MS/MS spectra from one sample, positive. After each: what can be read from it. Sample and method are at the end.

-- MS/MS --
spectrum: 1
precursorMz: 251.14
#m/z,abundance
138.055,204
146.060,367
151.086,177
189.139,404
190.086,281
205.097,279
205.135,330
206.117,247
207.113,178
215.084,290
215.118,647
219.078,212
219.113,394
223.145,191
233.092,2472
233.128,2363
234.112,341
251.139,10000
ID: Small ions: 151.086 C8H11N2O+, 138.055 C7H8NO2+. No confident formula. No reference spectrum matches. RT = 132 s

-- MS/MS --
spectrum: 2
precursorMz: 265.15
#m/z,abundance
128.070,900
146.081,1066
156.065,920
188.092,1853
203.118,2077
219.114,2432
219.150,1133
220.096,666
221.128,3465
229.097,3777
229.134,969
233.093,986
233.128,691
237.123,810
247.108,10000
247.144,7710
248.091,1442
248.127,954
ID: Small ions: 146.081 C6H12NO3+, 128.070 C6H10NO2+. No confident formula. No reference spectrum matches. RT = 154 s

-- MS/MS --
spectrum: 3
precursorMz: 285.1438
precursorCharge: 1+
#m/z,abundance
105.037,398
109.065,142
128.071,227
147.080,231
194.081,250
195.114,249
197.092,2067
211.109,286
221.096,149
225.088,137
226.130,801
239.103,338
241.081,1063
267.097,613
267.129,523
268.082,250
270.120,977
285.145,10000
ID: Small ions: 128.071 C6H10NO2+, 109.065 C7H9O+. No confident formula. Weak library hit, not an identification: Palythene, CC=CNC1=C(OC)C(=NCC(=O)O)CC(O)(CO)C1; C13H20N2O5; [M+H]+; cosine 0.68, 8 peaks. RT = 80 s

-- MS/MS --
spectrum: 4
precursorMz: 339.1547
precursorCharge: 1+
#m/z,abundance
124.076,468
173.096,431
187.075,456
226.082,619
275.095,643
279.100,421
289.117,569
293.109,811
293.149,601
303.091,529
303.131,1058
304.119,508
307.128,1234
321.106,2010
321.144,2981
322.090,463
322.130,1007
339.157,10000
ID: Small ions: 124.076 C7H10NO+. No confident formula. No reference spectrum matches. RT = 158 s

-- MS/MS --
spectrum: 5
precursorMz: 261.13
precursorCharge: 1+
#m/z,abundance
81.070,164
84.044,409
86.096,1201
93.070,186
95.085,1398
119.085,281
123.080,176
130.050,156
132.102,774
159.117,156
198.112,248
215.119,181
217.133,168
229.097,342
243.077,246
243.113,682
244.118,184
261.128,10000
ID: Small ions: 159.117 C12H15+, 123.080 C8H11O+, 119.085 C9H11+, 95.085 C7H11+, 93.070 C7H9+, 81.070 C6H9+. No confident formula. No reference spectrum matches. RT = 144 s

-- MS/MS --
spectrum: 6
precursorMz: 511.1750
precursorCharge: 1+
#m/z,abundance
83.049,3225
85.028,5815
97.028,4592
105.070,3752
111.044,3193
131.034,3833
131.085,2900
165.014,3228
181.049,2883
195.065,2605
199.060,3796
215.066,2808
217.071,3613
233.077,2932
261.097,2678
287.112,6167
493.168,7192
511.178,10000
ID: Small ions: 131.085 C10H11+, 131.034 C5H7O4+, 111.044 C6H7O2+, 105.070 C8H9+, 97.028 C5H5O2+, 85.028 C4H5O2+, 83.049 C5H7O+. No confident formula. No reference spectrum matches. RT = 97 s

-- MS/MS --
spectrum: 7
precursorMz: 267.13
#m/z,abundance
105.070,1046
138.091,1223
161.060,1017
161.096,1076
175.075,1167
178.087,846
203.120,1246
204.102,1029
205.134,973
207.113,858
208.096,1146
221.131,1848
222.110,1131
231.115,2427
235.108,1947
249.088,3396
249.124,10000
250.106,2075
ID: Likely calcium adduct ion: CaC10H27O3S+. RT = 124 s

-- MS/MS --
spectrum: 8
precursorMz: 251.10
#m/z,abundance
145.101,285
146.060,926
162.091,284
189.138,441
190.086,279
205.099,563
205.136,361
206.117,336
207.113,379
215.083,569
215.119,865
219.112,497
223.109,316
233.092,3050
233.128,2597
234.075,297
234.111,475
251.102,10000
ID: No confident formula. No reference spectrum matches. RT = 125 s

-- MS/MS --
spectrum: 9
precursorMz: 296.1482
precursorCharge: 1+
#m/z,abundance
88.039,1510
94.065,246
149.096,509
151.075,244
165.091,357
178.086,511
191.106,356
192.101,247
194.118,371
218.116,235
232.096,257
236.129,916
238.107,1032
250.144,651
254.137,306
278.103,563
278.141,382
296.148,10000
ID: Small ions: 165.091 C10H13O2+, 149.096 C10H13O+, 94.065 C6H8N+, 88.039 C3H6NO2+. No confident formula. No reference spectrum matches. RT = 110 s

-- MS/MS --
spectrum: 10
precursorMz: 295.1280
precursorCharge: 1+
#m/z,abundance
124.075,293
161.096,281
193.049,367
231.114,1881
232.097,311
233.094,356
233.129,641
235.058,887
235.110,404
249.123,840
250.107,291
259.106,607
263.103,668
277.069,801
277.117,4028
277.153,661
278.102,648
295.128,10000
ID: Small ions: 124.075 C7H10NO+. No confident formula. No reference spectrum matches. RT = 137 s

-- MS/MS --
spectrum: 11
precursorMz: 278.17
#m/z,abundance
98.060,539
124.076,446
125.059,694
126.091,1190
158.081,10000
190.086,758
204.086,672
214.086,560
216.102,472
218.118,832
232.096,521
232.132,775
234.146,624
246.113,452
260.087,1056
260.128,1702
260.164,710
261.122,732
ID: Small ions: 158.081 C7H12NO3+, 126.091 C7H12NO+, 98.060 C5H8NO+. No confident formula. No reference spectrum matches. RT = 136 s

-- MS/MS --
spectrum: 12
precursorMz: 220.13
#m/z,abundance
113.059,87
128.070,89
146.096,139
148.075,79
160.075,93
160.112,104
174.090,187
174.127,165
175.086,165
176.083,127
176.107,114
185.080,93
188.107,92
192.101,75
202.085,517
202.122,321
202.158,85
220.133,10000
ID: Small ions: 146.096 C10H12N+, 128.070 C6H10NO2+, 113.059 C6H9O2+. No confident formula. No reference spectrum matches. RT = 142 s

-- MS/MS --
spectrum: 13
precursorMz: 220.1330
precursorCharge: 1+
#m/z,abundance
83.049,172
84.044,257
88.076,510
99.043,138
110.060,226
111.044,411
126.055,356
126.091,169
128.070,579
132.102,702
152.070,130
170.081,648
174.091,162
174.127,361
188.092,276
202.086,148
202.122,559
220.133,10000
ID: Small ions: 174.127 C12H16N+, 152.070 C8H10NO2+, 128.070 C6H10NO2+, 126.055 C6H8NO2+, 111.044 C6H7O2+, 110.060 C6H8NO+, 99.043 C5H7O2+, 88.076 C4H10NO+, 84.044 C4H6NO+, 83.049 C5H7O+. No confident formula. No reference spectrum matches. RT = 83 s

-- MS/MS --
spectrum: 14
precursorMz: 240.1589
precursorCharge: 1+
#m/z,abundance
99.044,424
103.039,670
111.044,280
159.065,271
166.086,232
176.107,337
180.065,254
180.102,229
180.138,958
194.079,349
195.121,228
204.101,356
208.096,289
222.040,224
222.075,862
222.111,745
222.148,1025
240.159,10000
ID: Small ions: 111.044 C6H7O2+, 103.039 C4H7O3+, 99.044 C5H7O2+. No confident formula. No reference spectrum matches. RT = 109 s

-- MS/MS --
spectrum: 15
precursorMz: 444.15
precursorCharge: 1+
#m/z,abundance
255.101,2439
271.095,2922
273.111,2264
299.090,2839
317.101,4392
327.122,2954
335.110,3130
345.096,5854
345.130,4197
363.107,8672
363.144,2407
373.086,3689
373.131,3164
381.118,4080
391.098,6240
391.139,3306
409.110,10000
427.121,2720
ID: No confident formula. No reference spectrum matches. RT = 164 s

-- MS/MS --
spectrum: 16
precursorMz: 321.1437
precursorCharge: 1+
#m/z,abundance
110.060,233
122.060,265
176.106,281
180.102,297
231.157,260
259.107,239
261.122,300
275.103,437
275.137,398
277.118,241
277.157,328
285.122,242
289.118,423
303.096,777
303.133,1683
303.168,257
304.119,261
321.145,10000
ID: Small ions: 122.060 C7H8NO+, 110.060 C6H8NO+. No confident formula. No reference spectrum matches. RT = 130 s

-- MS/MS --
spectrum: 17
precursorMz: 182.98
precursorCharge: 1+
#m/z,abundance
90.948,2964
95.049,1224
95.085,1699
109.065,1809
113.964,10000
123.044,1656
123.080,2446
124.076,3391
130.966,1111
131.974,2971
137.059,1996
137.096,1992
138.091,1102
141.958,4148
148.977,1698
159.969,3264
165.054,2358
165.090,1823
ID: Reads as inorganic or metal-containing ion. RT = 93 s

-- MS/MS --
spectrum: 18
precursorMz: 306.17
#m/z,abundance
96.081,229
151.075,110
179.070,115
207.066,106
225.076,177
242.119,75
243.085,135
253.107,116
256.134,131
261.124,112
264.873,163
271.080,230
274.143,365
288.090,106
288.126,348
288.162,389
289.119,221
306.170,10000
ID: Small ions: 96.081 C6H10N+. No confident formula. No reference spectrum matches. RT = 136 s

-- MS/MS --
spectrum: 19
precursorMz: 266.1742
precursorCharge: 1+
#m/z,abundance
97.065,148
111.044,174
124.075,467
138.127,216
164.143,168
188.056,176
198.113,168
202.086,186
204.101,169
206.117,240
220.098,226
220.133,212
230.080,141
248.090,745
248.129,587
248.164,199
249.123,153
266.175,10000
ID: Small ions: 164.143 C11H18N+, 138.127 C9H16N+, 124.075 C7H10NO+, 111.044 C6H7O2+, 97.065 C6H9O+. No confident formula. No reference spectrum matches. RT = 112 s

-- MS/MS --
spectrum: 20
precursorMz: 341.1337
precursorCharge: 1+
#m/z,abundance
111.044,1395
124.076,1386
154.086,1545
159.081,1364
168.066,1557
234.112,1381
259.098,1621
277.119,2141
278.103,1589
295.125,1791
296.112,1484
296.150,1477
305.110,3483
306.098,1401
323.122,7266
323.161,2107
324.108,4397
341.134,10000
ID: Small ions: 168.066 C8H10NO3+, 154.086 C8H12NO2+, 124.076 C7H10NO+, 111.044 C6H7O2+. No confident formula. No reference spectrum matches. RT = 122 s

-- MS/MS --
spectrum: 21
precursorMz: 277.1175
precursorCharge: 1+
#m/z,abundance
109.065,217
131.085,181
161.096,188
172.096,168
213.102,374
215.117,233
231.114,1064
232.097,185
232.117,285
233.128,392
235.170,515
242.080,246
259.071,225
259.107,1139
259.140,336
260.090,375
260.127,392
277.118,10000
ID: Small ions: 131.085 C10H11+, 109.065 C7H9O+. No confident formula. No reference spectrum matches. RT = 108 s

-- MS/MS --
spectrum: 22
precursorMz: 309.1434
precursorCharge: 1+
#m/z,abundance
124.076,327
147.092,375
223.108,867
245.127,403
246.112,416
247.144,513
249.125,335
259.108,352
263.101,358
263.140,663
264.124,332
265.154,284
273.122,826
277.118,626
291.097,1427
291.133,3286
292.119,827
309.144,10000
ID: Small ions: 147.092 C9H11N2+, 124.076 C7H10NO+. No confident formula. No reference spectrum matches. RT = 147 s

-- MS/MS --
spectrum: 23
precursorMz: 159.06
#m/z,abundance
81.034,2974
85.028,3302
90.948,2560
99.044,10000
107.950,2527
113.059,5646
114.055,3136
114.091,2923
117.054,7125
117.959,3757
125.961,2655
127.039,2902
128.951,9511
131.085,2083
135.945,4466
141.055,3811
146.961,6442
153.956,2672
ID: Small ions: 81.034 C5H5O+. No confident formula. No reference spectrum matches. RT = 130 s

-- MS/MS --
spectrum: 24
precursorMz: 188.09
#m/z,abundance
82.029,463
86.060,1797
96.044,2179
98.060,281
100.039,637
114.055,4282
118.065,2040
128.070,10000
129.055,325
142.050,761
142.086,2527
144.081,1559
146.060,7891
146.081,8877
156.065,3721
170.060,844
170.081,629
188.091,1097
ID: Small ions: 170.081 C8H12NO3+, 156.065 C7H10NO3+, 146.081 C6H12NO3+, 142.086 C7H12NO2+, 142.050 C6H8NO3+, 128.070 C6H10NO2+, 114.055 C5H8NO2+, 100.039 C4H6NO2+, 96.044 C5H6NO+, 86.060 C4H8NO+. No confident formula. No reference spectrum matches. RT = 152 s

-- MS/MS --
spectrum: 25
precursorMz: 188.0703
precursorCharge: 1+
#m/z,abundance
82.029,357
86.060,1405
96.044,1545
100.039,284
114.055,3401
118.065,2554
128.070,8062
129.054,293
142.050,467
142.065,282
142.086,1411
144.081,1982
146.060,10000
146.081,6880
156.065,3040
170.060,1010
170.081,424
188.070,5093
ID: Small ions: 144.081 C10H10N+, 118.065 C8H8N+, 96.044 C5H6NO+. No confident formula. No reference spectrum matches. RT = 155 s
